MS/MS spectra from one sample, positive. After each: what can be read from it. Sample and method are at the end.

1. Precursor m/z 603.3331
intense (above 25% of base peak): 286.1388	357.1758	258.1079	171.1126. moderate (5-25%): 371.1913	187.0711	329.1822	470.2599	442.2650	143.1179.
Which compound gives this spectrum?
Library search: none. Formula: undetermined. tR 3.5 min.

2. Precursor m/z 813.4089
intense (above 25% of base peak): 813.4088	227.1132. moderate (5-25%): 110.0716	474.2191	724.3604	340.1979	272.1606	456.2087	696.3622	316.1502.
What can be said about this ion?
Ion C34H57N10O13+, likely [M+H]+ of C34H56N10O13; structure open. Likely class: Polypeptides. (p = 0.88). tR 3.5 min.
Peak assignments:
- 813.4088 C34H57N10O13+ (precursor)
- 724.3604 C31H50N9O11+ loss of C3H7NO2
- 696.3622 C27H52N8O13+•
- 110.0716 C5H8N3+

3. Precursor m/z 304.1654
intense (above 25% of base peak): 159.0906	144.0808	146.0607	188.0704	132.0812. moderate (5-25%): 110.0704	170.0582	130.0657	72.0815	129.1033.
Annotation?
Ion formula C16H22N3O3+; adduct and structure open. Likely class: Carboxylic acids and derivatives. (p = 0.99). tR 3.4 min.
Peak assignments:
- 188.0704 C11H10NO2+
- 146.0607 C9H8NO+
- 144.0808 C10H10N+
- 132.0812 C9H10N+
- 130.0657 C9H8N+
- 110.0704 C5H8N3+
- 72.0815 C4H10N+

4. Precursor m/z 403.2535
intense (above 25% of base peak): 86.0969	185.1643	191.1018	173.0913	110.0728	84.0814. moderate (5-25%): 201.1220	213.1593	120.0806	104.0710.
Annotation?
Ion formula probably C18H35N4O6+. (p = 0.52). tR 3.4 min.
Peak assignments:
- 213.1593 C11H21N2O2+
- 191.1018 C7H15N2O4+
- 185.1643 C10H21N2O+
- 173.0913 C7H13N2O3+
- 120.0806 C8H10N+
- 104.0710 C4H10NO2+
- 86.0969 C5H12N+
- 84.0814 C5H10N+

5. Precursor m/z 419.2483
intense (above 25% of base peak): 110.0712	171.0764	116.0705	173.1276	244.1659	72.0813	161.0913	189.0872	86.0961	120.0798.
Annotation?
Tentatively CC(C)CC(NC(=O)C(NC(=O)C(NC(=O)C(N)CO)C(C)O)C(C)C)C(=O)O or a related isomer (C18H34N4O7, [M+H]+). (p = 0.51). tR 3.4 min.
Ranked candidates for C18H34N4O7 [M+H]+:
- CC(C)CC(NC(=O)C(NC(=O)C(NC(=O)C(N)CO)C(C)O)C(C)C)C(=O)O, p=0.22
- CCC(C)C(NC(=O)C(NC(=O)C(NC(=O)C(N)CO)C(C)O)C(C)C)C(=O)O (in silico), p=0.04
- other, p=0.74
Peak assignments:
- 244.1659 C11H22N3O3+
- 189.0872 C7H13N2O4+
- 173.1276 C8H17N2O2+
- 171.0764 C7H11N2O3+
- 161.0913 C6H13N2O3+
- 120.0798 C8H10N+
- 116.0705 C5H10NO2+
- 110.0712 C5H8N3+
- 86.0961 C5H12N+
- 72.0813 C4H10N+

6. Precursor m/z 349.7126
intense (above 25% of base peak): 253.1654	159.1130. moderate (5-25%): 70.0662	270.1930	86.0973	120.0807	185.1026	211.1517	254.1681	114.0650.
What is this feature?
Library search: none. Formula: undetermined. Low-mass fragments fit 120.0807 C8H10N+, 86.0973 C5H12N+. tR 3.5 min.

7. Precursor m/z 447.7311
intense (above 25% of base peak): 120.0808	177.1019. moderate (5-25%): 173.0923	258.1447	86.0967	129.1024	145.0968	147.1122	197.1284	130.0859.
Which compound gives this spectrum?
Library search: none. Formula: undetermined. Low-mass fragments fit 147.1122 C6H15N2O2+, 145.0968 C6H13N2O2+, 129.1024 C6H13N2O+, 120.0808 C8H10N+, 86.0967 C5H12N+. tR 3.5 min.

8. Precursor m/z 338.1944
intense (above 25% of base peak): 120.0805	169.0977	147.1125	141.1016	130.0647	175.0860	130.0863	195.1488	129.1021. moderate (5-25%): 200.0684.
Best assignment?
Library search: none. Formula: undetermined. Low-mass fragments fit 147.1125 C6H15N2O2+, 130.0863 C6H12NO2+, 130.0647 C9H8N+, 120.0805 C8H10N+. tR 3.4 min.

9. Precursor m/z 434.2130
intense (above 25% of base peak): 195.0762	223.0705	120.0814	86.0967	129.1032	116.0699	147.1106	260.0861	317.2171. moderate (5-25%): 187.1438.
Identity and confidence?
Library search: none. Formula: undetermined. Low-mass fragments fit 129.1032 C6H13N2O+, 120.0814 C8H10N+, 116.0699 C5H10NO2+, 86.0967 C5H12N+. tR 3.4 min.

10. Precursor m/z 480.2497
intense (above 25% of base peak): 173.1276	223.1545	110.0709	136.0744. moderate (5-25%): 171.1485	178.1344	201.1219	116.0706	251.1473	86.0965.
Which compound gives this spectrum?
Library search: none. Formula: undetermined. Low-mass fragments fit 116.0706 C5H10NO2+, 110.0709 C5H8N3+, 86.0965 C5H12N+. tR 3.4 min.

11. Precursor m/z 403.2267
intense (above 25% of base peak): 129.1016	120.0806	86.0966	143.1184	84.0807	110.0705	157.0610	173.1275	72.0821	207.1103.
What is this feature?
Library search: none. Formula: undetermined. Low-mass fragments fit 157.0610 C6H9N2O3+, 143.1184 C7H15N2O+, 120.0806 C8H10N+, 110.0705 C5H8N3+, 86.0966 C5H12N+, 84.0807 C5H10N+. tR 3.5 min.

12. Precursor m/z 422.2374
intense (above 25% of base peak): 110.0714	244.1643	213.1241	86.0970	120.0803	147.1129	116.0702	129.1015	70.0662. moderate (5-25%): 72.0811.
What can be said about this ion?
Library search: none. Formula: undetermined. Low-mass fragments fit 147.1129 C6H15N2O2+, 120.0803 C8H10N+, 116.0702 C5H10NO2+, 86.0970 C5H12N+, 72.0811 C4H10N+. tR 3.4 min.

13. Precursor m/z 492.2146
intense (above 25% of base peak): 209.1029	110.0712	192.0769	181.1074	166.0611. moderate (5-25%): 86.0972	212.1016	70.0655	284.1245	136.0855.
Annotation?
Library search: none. Formula: undetermined. Low-mass fragments fit 110.0712 C5H8N3+, 86.0972 C5H12N+, 70.0655 C4H8N+. tR 3.4 min.

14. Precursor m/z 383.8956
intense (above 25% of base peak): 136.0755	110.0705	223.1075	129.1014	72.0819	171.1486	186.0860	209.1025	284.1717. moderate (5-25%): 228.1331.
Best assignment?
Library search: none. Formula: undetermined. Low-mass fragments fit 110.0705 C5H8N3+. tR 3.4 min.

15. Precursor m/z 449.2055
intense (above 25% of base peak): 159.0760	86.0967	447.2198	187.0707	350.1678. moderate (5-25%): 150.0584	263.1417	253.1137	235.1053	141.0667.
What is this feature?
Ion C18H33N4O7S+, likely [M+H]+ of C18H32N4O7S; structure open. A better scan would help confirm this. (p = 0.86). tR 3.4 min.
Peak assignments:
- 263.1417 C11H23N2O3S+
- 253.1137 C7H17N4O6+
- 187.0707 C7H11N2O4+
- 159.0760 C6H11N2O3+
- 150.0584 C5H12NO2S+
- 141.0667 C6H9N2O2+
- 86.0967 C5H12N+

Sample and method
Species: Acinonyx jubatus
MS platform: maXis
Sample metadata: method: C18 positive ESI maXis; health: healthy; material: feces
Study: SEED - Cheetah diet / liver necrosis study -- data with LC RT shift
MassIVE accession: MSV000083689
